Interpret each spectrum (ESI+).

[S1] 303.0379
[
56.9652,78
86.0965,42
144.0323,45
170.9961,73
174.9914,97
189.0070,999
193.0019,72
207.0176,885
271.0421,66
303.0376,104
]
Reads as metal adduct ion. Confidence 0.81. Retention 0.6 min.

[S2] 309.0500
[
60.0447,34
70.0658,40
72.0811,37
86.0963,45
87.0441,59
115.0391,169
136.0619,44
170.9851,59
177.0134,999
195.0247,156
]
Small ions: 115.0391 C5H7O3+, 87.0441 C4H7O2+. Retention 0.7 min.

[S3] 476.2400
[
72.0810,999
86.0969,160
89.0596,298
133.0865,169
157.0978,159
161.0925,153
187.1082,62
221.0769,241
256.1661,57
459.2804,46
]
Small ions: 133.0865 C6H13O3+, 89.0596 C4H9O2+, 86.0969 C5H12N+, 72.0810 C4H10N+. Retention 0.7 min.

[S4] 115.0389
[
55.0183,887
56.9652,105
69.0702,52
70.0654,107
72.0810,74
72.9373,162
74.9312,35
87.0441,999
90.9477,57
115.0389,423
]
Precursor loses CO to 87.0441, C2H4O2 to 55.0183. Small ions: 87.0441 C4H7O2+, 55.0183 C3H3O+. Retention 0.7 min.

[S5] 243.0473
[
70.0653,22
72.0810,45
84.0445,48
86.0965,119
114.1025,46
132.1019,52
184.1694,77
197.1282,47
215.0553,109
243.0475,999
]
Small ions: 84.0445 C4H6NO+. Retention 0.7 min.

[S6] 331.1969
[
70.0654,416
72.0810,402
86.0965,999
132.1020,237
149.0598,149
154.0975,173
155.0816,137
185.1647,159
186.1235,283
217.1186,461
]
C14H27N4O5+; most likely C14H26N4O5 as [M+H]+. No structure assigned. Confidence 0.90. Retention 0.8 min.
Chance of each structure for C14H26N4O5 [M+H]+: Gln-Ala-Ile, CCC(C)C(NC(=O)C(C)NC(=O)C(N)CCC(N)=O)C(=O)O 0.06; Gln-Ala-Leu, CC(C)CC(NC(=O)C(C)NC(=O)C(N)CCC(N)=O)C(=O)O 0.05; other 0.89
Peak formulas, by exact mass: 217.1186 C9H17N2O4+ loss of C5H10N2O; 186.1235 C8H16N3O2+ loss of C6H11NO3; 185.1647 C10H21N2O+ loss of C4H6N2O4; 155.0816 C7H11N2O2+ loss of C7H16N2O3; 154.0975 C7H12N3O+ loss of C7H15NO4; 149.0598 C9H9O2+ loss of C5H18N4O3; 132.1020 C6H14NO2+ loss of C8H13N3O3; 86.0965 C5H12N+; 72.0810 C4H10N+; 70.0654 C4H8N+

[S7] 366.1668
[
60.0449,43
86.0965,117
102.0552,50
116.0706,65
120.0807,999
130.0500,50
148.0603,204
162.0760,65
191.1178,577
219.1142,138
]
[M+H]+ of C17H23N3O6; a weak lead is Ala-Phe-Glu, CC(N)C(=O)NC(Cc1ccccc1)C(=O)NC(CCC(=O)O)C(=O)O or something close to it. Confidence 0.51. Retention 0.9 min.
Chance of each structure for C17H23N3O6 [M+H]+: Ala-Phe-Glu, CC(N)C(=O)NC(Cc1ccccc1)C(=O)NC(CCC(=O)O)C(=O)O 0.07; Phe-Ala-Glu, CC(NC(=O)C(N)Cc1ccccc1)C(=O)NC(CCC(=O)O)C(=O)O 0.07; other 0.86
Peak formulas, by exact mass: 191.1178 C11H15N2O+ loss of C6H9NO5; 162.0760 C6H12NO4+; 148.0603 C5H10NO4+; 130.0500 C5H8NO3+; 120.0807 C8H10N+; 116.0706 C5H10NO2+; 102.0552 C4H8NO2+; 86.0965 C5H12N+; 60.0449 C2H6NO+

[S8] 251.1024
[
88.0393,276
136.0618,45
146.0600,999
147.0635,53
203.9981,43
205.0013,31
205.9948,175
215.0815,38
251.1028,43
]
C12H15N2O4+; most likely C12H14N2O4 as [M+H]+. No structure assigned. Confidence 0.77. Retention 0.9 min.
Chance of each structure for C12H14N2O4 [M+H]+: COC(=O)C(N)CC1(O)C(=O)Nc2ccccc21 (in silico) 0.10; other 0.90
Peak formulas, by exact mass: 251.1028 precursor; 146.0600 C9H8NO+ loss of C3H7NO3; 88.0393 C3H6NO2+ loss of C9H9NO2

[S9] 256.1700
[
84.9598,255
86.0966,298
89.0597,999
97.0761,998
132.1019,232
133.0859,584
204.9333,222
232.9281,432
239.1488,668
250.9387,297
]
Small ions: 86.0966 C5H12N+. Retention 0.9 min.

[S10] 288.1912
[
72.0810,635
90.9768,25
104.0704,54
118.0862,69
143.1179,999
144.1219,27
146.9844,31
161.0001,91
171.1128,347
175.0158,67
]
[M+H]+ of C13H25N3O4; a weak lead is Ala-Val-Val, CC(N)C(=O)NC(C(=O)NC(C(=O)O)C(C)C)C(C)C or something close to it. Likely class: Polypeptides. Confidence 0.70. Retention 0.9 min.
Chance of each structure for C13H25N3O4 [M+H]+: Ala-Val-Val, CC(N)C(=O)NC(C(=O)NC(C(=O)O)C(C)C)C(C)C 0.70; other 0.30
Peak formulas, by exact mass: 171.1128 C8H15N2O2+ loss of C5H11NO2; 143.1179 C7H15N2O+ loss of C6H11NO3; 118.0862 C5H12NO2+ loss of C8H14N2O2; 104.0704 C4H10NO2+ loss of C9H16N2O2; 72.0810 C4H10N+

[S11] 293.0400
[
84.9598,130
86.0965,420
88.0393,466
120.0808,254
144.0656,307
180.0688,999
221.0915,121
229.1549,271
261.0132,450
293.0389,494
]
Precursor loses CH4O to 261.0132. Small ions: 88.0393 C3H6NO2+, 86.0965 C5H12N+. Retention 1.0 min.

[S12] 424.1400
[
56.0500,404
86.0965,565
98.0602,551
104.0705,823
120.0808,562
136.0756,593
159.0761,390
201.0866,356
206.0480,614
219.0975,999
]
Small ions: 159.0761 C6H11N2O3+, 120.0808 C8H10N+, 104.0705 C4H10NO2+, 98.0602 C5H8NO+, 86.0965 C5H12N+, 56.0500 C3H6N+. Retention 1.0 min.

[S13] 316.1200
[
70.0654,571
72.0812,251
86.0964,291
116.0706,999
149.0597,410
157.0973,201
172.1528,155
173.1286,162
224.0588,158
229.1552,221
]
Tentative composition C14H22NO5S+. Confidence 0.59. Retention 1.0 min.
Peak formulas, by exact mass: 224.0588 C7H14NO5S+ loss of C7H8; 149.0597 C9H9O2+ loss of C5H13NO3S; 116.0706 C5H10NO2+; 86.0964 C5H12N+; 72.0812 C4H10N+; 70.0654 C4H8N+

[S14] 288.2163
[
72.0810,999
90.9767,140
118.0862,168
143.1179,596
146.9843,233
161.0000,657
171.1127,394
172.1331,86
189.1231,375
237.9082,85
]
Tentative composition C15H30NO4+. Some main peaks are unassigned, so the spectrum may be mixed. Retention 1.1 min.

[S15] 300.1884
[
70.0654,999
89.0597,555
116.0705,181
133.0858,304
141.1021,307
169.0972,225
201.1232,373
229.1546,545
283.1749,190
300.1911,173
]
Small ions: 116.0705 C5H10NO2+, 89.0597 C4H9O2+, 70.0654 C4H8N+. Retention 1.1 min.

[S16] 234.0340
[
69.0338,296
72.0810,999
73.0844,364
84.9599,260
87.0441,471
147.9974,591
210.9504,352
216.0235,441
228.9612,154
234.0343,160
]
Precursor loses H2O to 216.0235. Formula candidates: C9H13ClNO2S+ (score 0.62, explains 61%). If right, neutral C9H12ClNO2S, [M+H]+. If C9H13ClNO2S+: fragment formulas: 216.0235 C9H11ClNOS+, 147.9974 C5H7ClNS+, 87.0441 C4H7O2+, 72.0810 C4H10N+, 69.0338 C4H5O+. Retention 1.1 min.

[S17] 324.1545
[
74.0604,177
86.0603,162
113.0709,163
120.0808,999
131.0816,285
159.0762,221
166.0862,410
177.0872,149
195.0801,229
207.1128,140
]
[M+H]+ of C15H21N3O5; a weak lead is Gly-Thr-Phe, CC(O)C(NC(=O)CN)C(=O)NC(Cc1ccccc1)C(=O)O or something close to it. Confidence 0.50. Retention 1.2 min.
Chance of each structure for C15H21N3O5 [M+H]+: Gly-Thr-Phe, CC(O)C(NC(=O)CN)C(=O)NC(Cc1ccccc1)C(=O)O 0.50; Ala-Ser-Phe, CC(N)C(=O)NC(CO)C(=O)NC(Cc1ccccc1)C(=O)O 0.03; other 0.47
Peak formulas, by exact mass: 207.1128 C11H15N2O2+ loss of C4H7NO3; 195.0801 C14H11O+ loss of CH11N3O4; 177.0872 C6H13N2O4+ loss of C9H9NO; 166.0862 C9H12NO2+ loss of C6H10N2O3; 159.0762 C6H11N2O3+ loss of C9H11NO2; 131.0816 C5H11N2O2+ loss of C10H11NO3; 120.0808 C8H10N+; 113.0709 C5H9N2O+; 86.0603 C4H8NO+; 74.0604 C3H8NO+

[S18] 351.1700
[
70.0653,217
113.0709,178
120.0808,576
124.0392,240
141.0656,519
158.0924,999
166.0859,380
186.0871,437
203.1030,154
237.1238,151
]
Tentative composition C21H23N2O3+. Confidence 0.51. Retention 1.3 min.
Peak formulas, by exact mass: 237.1238 C12H17N2O3+ loss of C9H6; 166.0859 C9H12NO2+ loss of C12H11NO; 141.0656 C6H9N2O2+; 124.0392 C6H6NO2+; 120.0808 C8H10N+; 113.0709 C5H9N2O+; 70.0653 C4H8N+

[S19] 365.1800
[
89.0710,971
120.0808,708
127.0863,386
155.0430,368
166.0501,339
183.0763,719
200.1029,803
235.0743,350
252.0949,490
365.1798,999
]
[M+Na]+ of C15H26N4O5; a weak lead is Asn-Pro-Ile, CCC(C)C(NC(=O)C1CCCN1C(=O)C(N)CC(N)=O)C(=O)O or something close to it. Another ion of the same compound would help confirm this. Confidence 0.51. Retention 1.3 min.
Peak formulas, by exact mass: 365.1798 precursor; 252.0949 C9H15N3NaO4+ loss of C6H11NO; 200.1029 C8H14N3O3+ loss of C7H12NNaO2; 183.0763 C8H11N2O3+ loss of C7H15N2NaO2; 166.0501 C8H8NO3+ loss of C7H18N3NaO2; 155.0430 C4H8N2NaO3+; 127.0863 C6H11N2O+; 120.0808 C8H10N+; 89.0710 C3H9N2O+

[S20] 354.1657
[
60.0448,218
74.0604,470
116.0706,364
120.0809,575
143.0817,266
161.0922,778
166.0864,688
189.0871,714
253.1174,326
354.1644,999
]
[M+H]+ of C16H23N3O6; a weak lead is Thr-Ser-Phe, CC(O)C(N)C(=O)NC(CO)C(=O)NC(Cc1ccccc1)C(=O)O or something close to it. Likely class: Polypeptides. Confidence 0.51. Retention 1.3 min.
Chance of each structure for C16H23N3O6 [M+H]+: Thr-Ser-Phe, CC(O)C(N)C(=O)NC(CO)C(=O)NC(Cc1ccccc1)C(=O)O 0.51; other 0.49
Peak formulas, by exact mass: 354.1644 precursor; 253.1174 C12H17N2O4+ loss of C4H7NO2; 189.0871 C7H13N2O4+ loss of C9H11NO2; 166.0864 C9H12NO2+ loss of C7H12N2O4; 161.0922 C6H13N2O3+ loss of C10H11NO3; 143.0817 C6H11N2O2+; 120.0809 C8H10N+; 116.0706 C5H10NO2+; 74.0604 C3H8NO+; 60.0448 C2H6NO+

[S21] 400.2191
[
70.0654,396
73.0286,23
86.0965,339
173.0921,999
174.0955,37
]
Tentative composition C17H30N5O6+. This scan alone may not settle the call. Confidence 0.68. Retention 1.4 min.
Peak formulas, by exact mass: 173.0921 C7H13N2O3+; 86.0965 C5H12N+; 70.0654 C4H8N+

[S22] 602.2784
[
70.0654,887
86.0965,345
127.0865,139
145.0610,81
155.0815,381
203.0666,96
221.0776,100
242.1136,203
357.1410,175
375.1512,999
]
Tentative composition C24H40N7O11+. This scan alone may not settle the call. Confidence 0.62. Retention 1.4 min.
Peak formulas, by exact mass: 375.1512 C14H23N4O8+; 155.0815 C7H11N2O2+; 145.0610 C5H9N2O3+; 127.0865 C6H11N2O+; 86.0965 C5H12N+; 70.0654 C4H8N+

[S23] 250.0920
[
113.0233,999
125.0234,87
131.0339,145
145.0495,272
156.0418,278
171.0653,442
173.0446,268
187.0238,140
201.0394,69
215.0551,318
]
C9H16NO7+; most likely C9H12O7 as [M+NH4]+. No structure assigned. Confidence 0.82. Retention 1.4 min.
Peak formulas, by exact mass: 215.0551 C9H11O6+ loss of H2O + NH3; 201.0394 C8H9O6+ loss of CH7NO; 187.0238 C7H7O6+ loss of C2H9NO; 173.0446 C7H9O5+ loss of C2H7NO2; 171.0653 C8H11O4+ loss of CH5NO3; 156.0418 C7H8O4+•; 145.0495 C6H9O4+ loss of C3H7NO3; 131.0339 C5H7O4+ loss of C4H9NO3; 125.0234 C6H5O3+ loss of C3H11NO4; 113.0233 C5H5O3+ loss of C4H11NO4

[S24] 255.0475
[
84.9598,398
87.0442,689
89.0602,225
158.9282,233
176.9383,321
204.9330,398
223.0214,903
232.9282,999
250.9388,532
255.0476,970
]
Tentative composition C9H12NaO7+. Another ion of the same compound would help confirm this. Some main peaks are unassigned, so the spectrum may be mixed. Retention 1.4 min.

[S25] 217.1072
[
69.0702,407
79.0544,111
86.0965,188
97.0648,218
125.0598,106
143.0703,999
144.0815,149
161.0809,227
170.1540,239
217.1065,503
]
Small ions: 144.0815 C10H10N+, 143.0703 C7H11O3+, 125.0598 C7H9O2+, 97.0648 C6H9O+, 86.0965 C5H12N+, 79.0544 C6H7+, 69.0702 C5H9+. Retention 1.5 min.

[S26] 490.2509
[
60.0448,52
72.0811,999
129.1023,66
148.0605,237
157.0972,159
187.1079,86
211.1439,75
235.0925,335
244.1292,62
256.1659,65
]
Small ions: 157.0972 C7H13N2O2+, 129.1023 C6H13N2O+, 72.0811 C4H10N+, 60.0448 C2H6NO+. Retention 1.5 min.

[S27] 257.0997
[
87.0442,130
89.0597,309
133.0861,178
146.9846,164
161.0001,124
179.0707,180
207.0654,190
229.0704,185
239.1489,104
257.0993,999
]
Small ions: 133.0861 C6H13O3+, 89.0597 C4H9O2+, 87.0442 C4H7O2+. Retention 1.5 min.

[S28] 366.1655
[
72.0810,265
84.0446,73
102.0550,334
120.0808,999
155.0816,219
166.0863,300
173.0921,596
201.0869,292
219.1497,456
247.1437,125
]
[M+H]+ of C17H23N3O6; a weak lead is Glu-Ala-Phe, CC(NC(=O)C(N)CCC(=O)O)C(=O)NC(Cc1ccccc1)C(=O)O or something close to it. Confidence 0.53. Retention 1.5 min.
Chance of each structure for C17H23N3O6 [M+H]+: Glu-Ala-Phe, CC(NC(=O)C(N)CCC(=O)O)C(=O)NC(Cc1ccccc1)C(=O)O 0.42; other 0.58
Peak formulas, by exact mass: 247.1437 C14H19N2O2+ loss of C3H5NO4; 219.1497 C13H19N2O+ loss of C4H5NO5; 201.0869 C8H13N2O4+ loss of C9H11NO2; 173.0921 C7H13N2O3+ loss of C10H11NO3; 166.0863 C9H12NO2+; 155.0816 C7H11N2O2+; 120.0808 C8H10N+; 102.0550 C4H8NO2+; 84.0446 C4H6NO+; 72.0810 C4H10N+

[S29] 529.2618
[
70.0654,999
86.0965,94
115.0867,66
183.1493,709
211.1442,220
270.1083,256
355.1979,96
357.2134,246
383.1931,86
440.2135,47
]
Tentative composition C22H37N6O9+. Confidence 0.51. Retention 1.5 min.
Peak formulas, by exact mass: 440.2135 C19H30N5O7+ loss of C3H7NO2; 383.1931 C17H27N4O6+ loss of C5H10N2O3; 270.1083 C11H16N3O5+; 211.1442 C11H19N2O2+; 183.1493 C10H19N2O+; 115.0867 C5H11N2O+; 86.0965 C5H12N+; 70.0654 C4H8N+

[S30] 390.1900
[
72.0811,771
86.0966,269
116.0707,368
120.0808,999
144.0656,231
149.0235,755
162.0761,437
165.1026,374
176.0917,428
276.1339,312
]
Tentative composition C21H28NO6+. Confidence 0.59. Retention 1.5 min.
Peak formulas, by exact mass: 176.0917 C7H14NO4+; 162.0761 C6H12NO4+; 149.0235 C8H5O3+; 144.0656 C6H10NO3+; 120.0808 C8H10N+; 116.0707 C5H10NO2+; 86.0966 C5H12N+; 72.0811 C4H10N+

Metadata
Source given for the study: environmental samples
MS platform: Q Exactive
Preparation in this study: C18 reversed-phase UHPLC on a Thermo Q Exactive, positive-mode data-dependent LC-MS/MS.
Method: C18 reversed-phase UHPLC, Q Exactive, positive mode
Title: EMP 500 Metabolomics
Tags: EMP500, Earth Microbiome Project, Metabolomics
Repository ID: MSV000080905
